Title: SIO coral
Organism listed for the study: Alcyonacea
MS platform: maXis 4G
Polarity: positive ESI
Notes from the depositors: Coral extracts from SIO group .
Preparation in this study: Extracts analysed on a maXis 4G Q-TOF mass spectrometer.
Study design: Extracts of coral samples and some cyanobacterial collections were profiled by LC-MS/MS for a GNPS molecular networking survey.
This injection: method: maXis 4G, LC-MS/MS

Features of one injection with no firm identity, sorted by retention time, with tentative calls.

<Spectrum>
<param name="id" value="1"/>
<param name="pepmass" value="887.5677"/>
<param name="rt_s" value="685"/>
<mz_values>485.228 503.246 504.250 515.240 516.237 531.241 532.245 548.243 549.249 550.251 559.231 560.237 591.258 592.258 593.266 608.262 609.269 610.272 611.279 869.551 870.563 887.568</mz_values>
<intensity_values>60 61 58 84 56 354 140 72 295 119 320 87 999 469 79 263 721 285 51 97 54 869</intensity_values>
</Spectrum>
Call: Best ion formula, uncertain: C55H75N4O6+. Likely class: Tetrapyrroles and derivatives. A better scan would help confirm this. Confidence 0.74.
Peak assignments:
516.237 C31H34NO6+
531.241 C35H33NO4+•
548.243 C35H34NO5+
549.249 C33H33N4O4+
559.231 C34H31N4O4+
591.258 C35H35N4O5+
593.266 C36H37N2O6+
608.262 C35H36N4O6+•
609.269 C35H37N4O6+
869.551 C55H73N4O5+ (loss of H2O)
887.568 precursor
Structure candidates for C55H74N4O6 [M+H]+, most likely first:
Bacteriochlorophyll B, CC=C1c2cc3[nH]c4c(c3C)C(=O)C(C(=O)OC)c4c3nc(cc4[nH]c(cc(n2)C1C)c(C(C)=O)c4C)C(C)C3CCC(=O)OCC=C(C)CCCC(C)CCCC(C)CCCC(C)C 0.12
C=Cc1c2[nH]c(c1C)C=C1NC(=C3c4[nH]c(c(C)c4C(=O)C3C(=O)OC)C=c3[nH]c(c(C=O)c3CC)=C2)C(CCC(=O)OCC=C(C)CCCC(C)CCCC(C)CCCC(C)C)C1C 0.04
C=Cc1c(=CO)c2cc3nc(c4c5nc(cc6[nH]c(cc1[nH]2)c(C)c6CC)=C(C)C5=C(O)C4C(=O)OC)C(CCC(=O)OCC=C(C)CCCC(C)CCCC(C)CCCC(C)C)C3C 0.03
not listed 0.81

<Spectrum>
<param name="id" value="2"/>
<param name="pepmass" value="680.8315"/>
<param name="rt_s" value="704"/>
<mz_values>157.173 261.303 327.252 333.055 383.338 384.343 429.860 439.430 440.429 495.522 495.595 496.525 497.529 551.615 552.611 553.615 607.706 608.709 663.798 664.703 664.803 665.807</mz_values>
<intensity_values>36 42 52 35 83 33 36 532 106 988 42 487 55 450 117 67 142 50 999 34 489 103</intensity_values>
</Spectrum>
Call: Likely inorganic or metal-containing ion. Confidence 0.80.

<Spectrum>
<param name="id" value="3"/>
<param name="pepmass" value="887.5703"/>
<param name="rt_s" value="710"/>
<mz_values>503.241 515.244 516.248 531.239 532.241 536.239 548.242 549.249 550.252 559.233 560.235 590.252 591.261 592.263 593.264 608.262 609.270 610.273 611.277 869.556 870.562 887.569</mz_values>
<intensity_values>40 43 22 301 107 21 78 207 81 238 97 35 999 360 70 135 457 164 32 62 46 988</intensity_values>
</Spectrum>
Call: Best ion formula, uncertain: C55H75N4O6+. A better scan would help confirm this. Confidence 0.66.
Peak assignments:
531.239 C33H31N4O3+
548.242 C35H34NO5+
549.249 C33H33N4O4+
559.233 C34H31N4O4+
591.261 C35H35N4O5+
608.262 C35H36N4O6+•
609.270 C35H37N4O6+
869.556 C55H73N4O5+ (loss of H2O)
887.569 precursor
Structure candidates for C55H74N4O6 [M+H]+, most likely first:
Bacteriochlorophyll B, CC=C1c2cc3[nH]c4c(c3C)C(=O)C(C(=O)OC)c4c3nc(cc4[nH]c(cc(n2)C1C)c(C(C)=O)c4C)C(C)C3CCC(=O)OCC=C(C)CCCC(C)CCCC(C)CCCC(C)C 0.24
C=Cc1c2[nH]c(c1C)C=C1NC(=C3c4[nH]c(c(C)c4C(=O)C3C(=O)OC)C=c3[nH]c(c(C=O)c3CC)=C2)C(CCC(=O)OCC=C(C)CCCC(C)CCCC(C)CCCC(C)C)C1C 0.03
not listed 0.73
